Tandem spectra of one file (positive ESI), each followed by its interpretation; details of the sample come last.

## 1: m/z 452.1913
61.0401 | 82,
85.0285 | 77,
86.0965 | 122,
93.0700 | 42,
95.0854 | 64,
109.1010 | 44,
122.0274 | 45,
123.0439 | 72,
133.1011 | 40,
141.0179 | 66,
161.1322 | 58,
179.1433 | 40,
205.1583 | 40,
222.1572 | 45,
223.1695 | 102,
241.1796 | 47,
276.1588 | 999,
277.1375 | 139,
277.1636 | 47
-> C22H30NO9+; most likely C22H29NO9 as [M+H]+. No structure assigned. Observed at 206 s.
Peaks: 85.0285: C4H5O2+ | 86.0965: C5H12N+ | 93.0700: C7H9+ | 95.0854: C7H11+ | 109.1010: C8H13+ | 123.0439: C7H7O2+ | 133.1011: C10H13+ | 141.0179: C6H5O4+ | 161.1322: C12H17+ | 223.1695: C14H23O2+ | 241.1796: C14H25O3+ | 276.1588: C16H22NO3+

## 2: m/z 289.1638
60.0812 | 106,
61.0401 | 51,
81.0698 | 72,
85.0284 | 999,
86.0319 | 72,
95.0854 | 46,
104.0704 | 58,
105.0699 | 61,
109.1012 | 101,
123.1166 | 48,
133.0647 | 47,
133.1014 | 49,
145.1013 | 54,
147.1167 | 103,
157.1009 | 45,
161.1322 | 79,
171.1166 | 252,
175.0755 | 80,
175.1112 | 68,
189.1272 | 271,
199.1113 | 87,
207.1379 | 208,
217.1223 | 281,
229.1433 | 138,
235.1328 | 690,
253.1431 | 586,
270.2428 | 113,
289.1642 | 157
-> Ion formula probably C14H25O6+. Observed at 218 s.
Peaks: 81.0698: C6H9+ | 85.0284: C4H5O2+ | 95.0854: C7H11+ | 105.0699: C8H9+ | 109.1012: C8H13+ | 123.1166: C9H15+ | 133.0647: C9H9O+ | 133.1014: C10H13+ | 145.1013: C11H13+ | 147.1167: C11H15+ | 157.1009: C12H13+ | 161.1322: C12H17+ | 171.1166: C13H15+ | 175.0755: C11H11O2+ | 175.1112: C12H15O+ | 189.1272: C13H17O+ | 199.1113: C14H15O+ (loss of H10O5) | 207.1379: C13H19O2+ (loss of CH6O4) | 217.1223: C14H17O2+ (loss of H8O4) | 229.1433: C12H21O4+ (loss of C2H4O2) | 235.1328: C14H19O3+ (loss of 3 H2O) | 253.1431: C14H21O4+ (loss of 2 H2O) | 289.1642: C14H25O6+ precursor

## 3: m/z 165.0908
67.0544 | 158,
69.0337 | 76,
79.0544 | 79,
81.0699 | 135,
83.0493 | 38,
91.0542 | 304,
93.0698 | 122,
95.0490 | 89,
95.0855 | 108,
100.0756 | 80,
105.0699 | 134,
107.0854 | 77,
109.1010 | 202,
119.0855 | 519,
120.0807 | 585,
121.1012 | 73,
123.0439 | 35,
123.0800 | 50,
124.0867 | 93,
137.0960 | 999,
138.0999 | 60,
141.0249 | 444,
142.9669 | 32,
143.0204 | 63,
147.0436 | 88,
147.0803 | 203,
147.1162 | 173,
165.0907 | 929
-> Neutral losses: H2O to 147.0803, CO to 137.0960, CH2O2 to 119.0855, C2H4O2 to 105.0699. Low-mass fragments fit 137.0960 C9H13O+, 124.0867 C6H10N3+, 121.1012 C9H13+, 120.0807 C8H10N+, 119.0855 C9H11+, 109.1010 C8H13+, 107.0854 C8H11+, 105.0699 C8H9+, 95.0855 C7H11+, 95.0490 C6H7O+, 93.0698 C7H9+, 91.0542 C7H7+, 81.0699 C6H9+, 79.0544 C6H7+, 69.0337 C4H5O+, 67.0544 C5H7+. Commonly read as 120.0807 (phenylalanine immonium), 91.0542 (benzyl or tropylium), though other structures fit. No formula scored well. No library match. Observed at 206 s.

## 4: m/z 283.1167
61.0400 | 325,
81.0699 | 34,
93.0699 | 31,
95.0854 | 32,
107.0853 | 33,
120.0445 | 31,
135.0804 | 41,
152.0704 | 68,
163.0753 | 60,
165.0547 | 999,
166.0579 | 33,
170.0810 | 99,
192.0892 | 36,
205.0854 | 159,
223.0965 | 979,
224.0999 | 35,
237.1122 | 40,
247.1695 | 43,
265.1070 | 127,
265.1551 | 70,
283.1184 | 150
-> C14H19O6+; most likely C14H18O6 as [M+H]+. No structure assigned. Observed at 220 s.
Peaks: 135.0804: C9H11O+ | 163.0753: C10H11O2+ | 165.0547: C9H9O3+ | 205.0854: C12H13O3+ (loss of C2H6O3) | 223.0965: C12H15O4+ (loss of C2H4O2) | 265.1070: C14H17O5+ (loss of H2O) | 283.1184: C14H19O6+ precursor
Possible structures for C14H18O6 [M+H]+ (probability): 11% 3-carboxy-4-methyl-5-(4-oxopentyl)-2-furanpropanoic acid, CC(=O)CCCc1oc(CCC(=O)O)c(C(=O)O)c1C | 89% something else

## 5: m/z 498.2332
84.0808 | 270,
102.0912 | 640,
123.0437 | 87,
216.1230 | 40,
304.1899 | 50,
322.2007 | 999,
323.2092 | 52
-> C24H36NO10+; most likely C24H35NO10 as [M+H]+. No structure assigned. Observed at 207 s.
Peaks: 84.0808: C5H10N+ | 102.0912: C5H12NO+ | 123.0437: C7H7O2+ | 304.1899: C18H26NO3+ | 322.2007: C18H28NO4+

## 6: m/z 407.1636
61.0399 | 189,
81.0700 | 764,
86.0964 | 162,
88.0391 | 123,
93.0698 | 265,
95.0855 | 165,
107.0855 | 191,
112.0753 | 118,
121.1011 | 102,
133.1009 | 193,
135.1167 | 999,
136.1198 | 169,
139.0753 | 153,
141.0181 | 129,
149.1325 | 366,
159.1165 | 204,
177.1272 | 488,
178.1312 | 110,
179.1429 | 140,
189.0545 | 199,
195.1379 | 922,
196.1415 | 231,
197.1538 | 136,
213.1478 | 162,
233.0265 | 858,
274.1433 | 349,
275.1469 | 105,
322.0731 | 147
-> C20H27N2O5S+; most likely C20H26N2O5S as [M+H]+. No structure assigned. Class: Carboxylic acids and derivatives. A better scan would help confirm this. Observed at 211 s.
Peaks: 81.0700: C6H9+ | 86.0964: C5H12N+ | 88.0391: C3H6NO2+ | 93.0698: C7H9+ | 95.0855: C7H11+ | 107.0855: C8H11+ | 112.0753: C6H10NO+ | 121.1011: C9H13+ | 133.1009: C10H13+ | 135.1167: C10H15+ | 139.0753: C8H11O2+ | 141.0181: C6H5O4+ | 149.1325: C11H17+ | 159.1165: C12H15+ | 177.1272: C12H17O+ | 179.1429: C12H19O+ | 189.0545: C11H9O3+ | 195.1379: C12H19O2+ | 197.1538: C12H21O2+ | 213.1478: C12H21O3+ | 233.0265: C12H9O3S+ | 274.1433: C16H20NO3+ | 322.0731: C15H16NO5S+ (loss of C5H11N)

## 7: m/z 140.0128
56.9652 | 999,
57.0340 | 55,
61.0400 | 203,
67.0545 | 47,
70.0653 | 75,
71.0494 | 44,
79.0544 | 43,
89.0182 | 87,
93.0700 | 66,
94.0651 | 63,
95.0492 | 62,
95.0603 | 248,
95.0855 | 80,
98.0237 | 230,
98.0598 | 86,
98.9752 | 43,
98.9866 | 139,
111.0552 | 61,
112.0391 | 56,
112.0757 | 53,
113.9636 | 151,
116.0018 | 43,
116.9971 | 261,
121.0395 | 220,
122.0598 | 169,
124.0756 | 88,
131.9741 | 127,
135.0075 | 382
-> Low-mass fragments fit 57.0340 C3H5O+. No formula scored well. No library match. Observed at 212 s.

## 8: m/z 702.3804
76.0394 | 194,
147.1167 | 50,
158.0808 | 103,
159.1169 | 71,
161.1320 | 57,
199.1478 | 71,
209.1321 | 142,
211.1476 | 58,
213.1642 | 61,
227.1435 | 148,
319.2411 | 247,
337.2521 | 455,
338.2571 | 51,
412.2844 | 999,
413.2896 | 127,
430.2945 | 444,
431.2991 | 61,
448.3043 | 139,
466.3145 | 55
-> Low-mass fragments fit 161.1320 C12H17+, 159.1169 C12H15+, 147.1167 C11H15+, 76.0394 C2H6NO2+. No formula scored well. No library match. Observed at 215 s.

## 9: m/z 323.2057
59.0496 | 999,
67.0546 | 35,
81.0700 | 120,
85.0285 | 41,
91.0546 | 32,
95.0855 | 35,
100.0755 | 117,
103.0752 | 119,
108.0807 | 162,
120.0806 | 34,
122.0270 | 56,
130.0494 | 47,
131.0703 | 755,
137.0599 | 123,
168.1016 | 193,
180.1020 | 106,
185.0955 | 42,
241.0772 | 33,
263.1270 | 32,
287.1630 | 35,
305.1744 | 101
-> C15H31O7+; most likely C15H30O7 as [M+H]+. No structure assigned. Class: Organooxygen compounds. A better scan would help confirm this. Observed at 209 s.
Peaks: 59.0496: C3H7O+ | 81.0700: C6H9+ | 85.0285: C4H5O2+ | 103.0752: C5H11O2+ | 131.0703: C6H11O3+ | 137.0599: C8H9O2+
Possible structures for C15H30O7 [M+H]+ (probability): 13% CC(O)COC(C)COC(C)COC(C)COC(C)C(=O)O (in silico) | 3% CC(O)COC(C)COC(C)COC(C)COCCC(=O)O | 84% something else

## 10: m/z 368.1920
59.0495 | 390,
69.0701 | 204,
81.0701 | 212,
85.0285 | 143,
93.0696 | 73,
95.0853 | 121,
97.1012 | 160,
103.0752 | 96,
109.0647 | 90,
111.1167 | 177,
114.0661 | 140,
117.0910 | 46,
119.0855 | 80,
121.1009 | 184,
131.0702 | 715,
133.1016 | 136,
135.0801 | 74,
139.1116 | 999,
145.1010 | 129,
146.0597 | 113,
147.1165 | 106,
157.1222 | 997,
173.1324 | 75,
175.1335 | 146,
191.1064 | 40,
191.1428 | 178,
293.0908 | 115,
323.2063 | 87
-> C15H30NO9+; most likely C15H26O9 as [M+NH4]+. No structure assigned. A better scan would help confirm this. Observed at 204 s.
Peaks: 59.0495: C3H7O+ | 69.0701: C5H9+ | 81.0701: C6H9+ | 85.0285: C4H5O2+ | 93.0696: C7H9+ | 95.0853: C7H11+ | 97.1012: C7H13+ | 103.0752: C5H11O2+ | 109.0647: C7H9O+ | 111.1167: C8H15+ | 117.0910: C6H13O2+ | 119.0855: C9H11+ | 121.1009: C9H13+ | 131.0702: C6H11O3+ | 133.1016: C10H13+ | 135.0801: C9H11O+ | 139.1116: C9H15O+ | 145.1010: C11H13+ | 147.1165: C11H15+ | 157.1222: C9H17O2+ | 173.1324: C13H17+ | 175.1335: C9H19O3+ | 191.1428: C13H19O+

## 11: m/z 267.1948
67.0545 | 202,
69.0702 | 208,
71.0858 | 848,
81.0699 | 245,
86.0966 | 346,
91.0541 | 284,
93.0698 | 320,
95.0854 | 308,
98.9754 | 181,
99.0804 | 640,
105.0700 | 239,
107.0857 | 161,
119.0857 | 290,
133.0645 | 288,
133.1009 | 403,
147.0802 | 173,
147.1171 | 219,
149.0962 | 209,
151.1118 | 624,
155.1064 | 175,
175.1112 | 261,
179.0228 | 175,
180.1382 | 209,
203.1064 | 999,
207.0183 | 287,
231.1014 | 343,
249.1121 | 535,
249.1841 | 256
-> Neutral losses: H2O to 249.1841. Low-mass fragments fit 155.1064 C9H15O2+, 151.1118 C10H15O+, 149.0962 C10H13O+, 147.1171 C11H15+, 133.1009 C10H13+, 119.0857 C9H11+, 107.0857 C8H11+, 105.0700 C8H9+, 99.0804 C6H11O+, 95.0854 C7H11+, 93.0698 C7H9+, 91.0541 C7H7+, 86.0966 C5H12N+, 81.0699 C6H9+, 71.0858 C5H11+, 69.0702 C5H9+, 67.0545 C5H7+. Commonly read as 91.0541 (benzyl or tropylium), 86.0966 (leucine or isoleucine immonium), though other structures fit. No formula scored well. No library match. Observed at 212 s.

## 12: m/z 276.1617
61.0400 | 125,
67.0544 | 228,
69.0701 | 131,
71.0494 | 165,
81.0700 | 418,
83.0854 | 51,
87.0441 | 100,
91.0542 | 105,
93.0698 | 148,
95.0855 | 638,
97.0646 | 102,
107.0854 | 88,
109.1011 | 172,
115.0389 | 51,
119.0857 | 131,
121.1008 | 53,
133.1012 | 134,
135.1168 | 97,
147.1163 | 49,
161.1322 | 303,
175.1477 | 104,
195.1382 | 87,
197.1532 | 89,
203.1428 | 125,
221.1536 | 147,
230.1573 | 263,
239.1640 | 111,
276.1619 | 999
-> Neutral losses: CH2O2 to 230.1573. Tentative formulas, best first: C13H26NO3S+ (score 0.72, explains 83%). If right, neutral C13H25NO3S, [M+H]+. Under C13H26NO3S+: peaks explained: 230.1573 C12H24NOS+, 197.1532 C12H21O2+, 195.1382 C12H19O2+, 175.1477 C13H19+, 161.1322 C12H17+, 147.1163 C11H15+, 135.1168 C10H15+, 133.1012 C10H13+, 121.1008 C9H13+, 119.0857 C9H11+, 115.0389 C5H7O3+, 109.1011 C8H13+, 107.0854 C8H11+, 97.0646 C6H9O+, 95.0855 C7H11+, 93.0698 C7H9+, 91.0542 C7H7+, 87.0441 C4H7O2+, 83.0854 C6H11+, 81.0700 C6H9+, 71.0494 C4H7O+, 69.0701 C5H9+, 67.0544 C5H7+. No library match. Observed at 208 s.

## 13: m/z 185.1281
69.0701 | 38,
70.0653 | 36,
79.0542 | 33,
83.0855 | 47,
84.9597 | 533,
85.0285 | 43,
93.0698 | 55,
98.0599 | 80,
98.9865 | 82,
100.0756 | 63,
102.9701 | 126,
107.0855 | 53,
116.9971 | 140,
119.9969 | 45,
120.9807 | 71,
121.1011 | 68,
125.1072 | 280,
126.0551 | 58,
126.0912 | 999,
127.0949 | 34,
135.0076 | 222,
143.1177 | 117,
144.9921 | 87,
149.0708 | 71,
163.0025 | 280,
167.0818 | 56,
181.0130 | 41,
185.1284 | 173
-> C9H17N2O2+; most likely C9H16N2O2 as [M+H]+. No structure assigned. Observed at 219 s.
Peaks: 83.0855: C6H11+ | 85.0285: C4H5O2+ | 93.0698: C7H9+ (loss of C2H8N2O2) | 98.0599: C5H8NO+ (loss of C4H9NO) | 100.0756: C5H10NO+ (loss of C4H7NO) | 107.0855: C8H11+ (loss of CH6N2O2) | 125.1072: C7H13N2+ (loss of C2H4O2) | 126.0551: C6H8NO2+ (loss of C3H9N) | 126.0912: C7H12NO+ (loss of C2H5NO) | 143.1177: C7H15N2O+ (loss of C2H2O) | 185.1284: C9H17N2O2+ precursor
Possible structures for C9H16N2O2 [M+H]+ (probability): 46% N-[3-(2-oxopyrrolidin-1-yl)propyl]acetamide, CC(=O)NCCCN1CCCC1=O | 54% something else

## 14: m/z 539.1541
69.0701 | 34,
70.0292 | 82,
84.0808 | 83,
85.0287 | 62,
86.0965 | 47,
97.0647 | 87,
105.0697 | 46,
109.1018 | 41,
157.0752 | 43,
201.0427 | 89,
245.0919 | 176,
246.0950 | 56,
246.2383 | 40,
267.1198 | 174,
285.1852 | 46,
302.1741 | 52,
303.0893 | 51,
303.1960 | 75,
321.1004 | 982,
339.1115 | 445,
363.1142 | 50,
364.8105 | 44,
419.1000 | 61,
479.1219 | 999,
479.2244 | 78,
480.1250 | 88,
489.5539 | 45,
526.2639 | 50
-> Low-mass fragments fit 97.0647 C6H9O+, 85.0287 C4H5O2+, 84.0808 C5H10N+, 70.0292 C3H4NO+. No formula scored well. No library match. Observed at 209 s.

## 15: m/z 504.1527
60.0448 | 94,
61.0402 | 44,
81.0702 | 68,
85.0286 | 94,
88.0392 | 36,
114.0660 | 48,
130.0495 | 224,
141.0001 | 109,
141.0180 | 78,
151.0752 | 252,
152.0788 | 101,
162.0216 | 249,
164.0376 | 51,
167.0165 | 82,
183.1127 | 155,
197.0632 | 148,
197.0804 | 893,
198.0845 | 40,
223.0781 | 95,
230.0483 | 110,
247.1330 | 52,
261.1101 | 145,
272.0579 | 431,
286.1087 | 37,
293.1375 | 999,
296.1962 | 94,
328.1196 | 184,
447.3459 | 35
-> Likely calcium adduct ion: CaC17H35NO11Cl+. Observed at 206 s.

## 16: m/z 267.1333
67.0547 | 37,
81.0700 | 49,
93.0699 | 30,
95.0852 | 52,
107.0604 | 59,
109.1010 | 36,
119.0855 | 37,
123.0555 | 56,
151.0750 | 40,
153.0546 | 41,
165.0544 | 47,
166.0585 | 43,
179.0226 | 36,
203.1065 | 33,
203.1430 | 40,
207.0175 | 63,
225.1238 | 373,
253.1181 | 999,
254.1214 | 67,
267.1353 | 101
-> Neutral losses: C2H2O to 225.1238. Low-mass fragments fit 123.0555 C6H7N2O+, 107.0604 C6H7N2+, 95.0852 C7H11+. Tentative formulas, best first: C13H19N2O4+ (score 0.29, explains 79%). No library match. Observed at 221 s.

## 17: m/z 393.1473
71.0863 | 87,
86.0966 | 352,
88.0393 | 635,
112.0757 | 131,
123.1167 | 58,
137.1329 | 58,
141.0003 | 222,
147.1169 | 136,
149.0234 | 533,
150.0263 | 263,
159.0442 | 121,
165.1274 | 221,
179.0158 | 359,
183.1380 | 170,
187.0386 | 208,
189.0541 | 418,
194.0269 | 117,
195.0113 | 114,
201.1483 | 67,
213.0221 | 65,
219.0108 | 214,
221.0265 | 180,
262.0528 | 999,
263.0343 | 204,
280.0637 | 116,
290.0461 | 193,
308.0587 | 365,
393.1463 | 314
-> C19H25N2O5S+; most likely C19H24N2O5S as [M+H]+. No structure assigned. Observed at 208 s.
Peaks: 71.0863: C5H11+ | 86.0966: C5H12N+ | 88.0393: C3H6NO2+ | 112.0757: C6H10NO+ | 123.1167: C9H15+ | 137.1329: C10H17+ | 141.0003: C6H5O2S+ | 147.1169: C11H15+ | 149.0234: C8H5O3+ | 159.0442: C10H7O2+ | 165.1274: C11H17O+ | 179.0158: C9H7O2S+ | 183.1380: C11H19O2+ | 189.0541: C11H9O3+ | 194.0269: C9H8NO2S+ | 195.0113: C9H7O3S+ | 201.1483: C11H21O3+ | 213.0221: C9H9O4S+ | 219.0108: C11H7O3S+ | 221.0265: C11H9O3S+ | 262.0528: C13H12NO3S+ | 280.0637: C13H14NO4S+ | 308.0587: C14H14NO5S+ (loss of C5H11N) | 393.1463: C19H25N2O5S+ precursor

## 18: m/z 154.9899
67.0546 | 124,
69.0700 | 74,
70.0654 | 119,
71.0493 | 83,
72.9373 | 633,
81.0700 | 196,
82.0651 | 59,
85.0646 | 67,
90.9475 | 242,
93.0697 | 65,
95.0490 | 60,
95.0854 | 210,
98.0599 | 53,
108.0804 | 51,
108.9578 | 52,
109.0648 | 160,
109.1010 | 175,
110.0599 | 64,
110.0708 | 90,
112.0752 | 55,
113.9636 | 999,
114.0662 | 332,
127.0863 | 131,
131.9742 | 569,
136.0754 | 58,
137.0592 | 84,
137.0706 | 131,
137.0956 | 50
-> Likely iron adduct ion: FeC4H7N2O+. Observed at 209 s.

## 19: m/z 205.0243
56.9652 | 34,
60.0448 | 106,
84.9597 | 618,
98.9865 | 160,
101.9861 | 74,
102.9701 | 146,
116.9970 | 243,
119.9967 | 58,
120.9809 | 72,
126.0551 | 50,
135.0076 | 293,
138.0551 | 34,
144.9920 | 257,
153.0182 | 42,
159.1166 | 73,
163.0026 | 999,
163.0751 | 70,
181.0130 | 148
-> Likely calcium adduct ion: CaC3H9N4O4+. Observed at 211 s.

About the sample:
Organism: Homo sapiens
Mass spectrometer: Q Exactive
Study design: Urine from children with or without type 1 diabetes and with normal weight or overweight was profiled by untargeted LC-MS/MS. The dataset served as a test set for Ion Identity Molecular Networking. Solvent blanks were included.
Method: C18 RP-UHPLC, positive mode, Q Exactive
Material: urine
Data set: IIN - Seed Urine Data
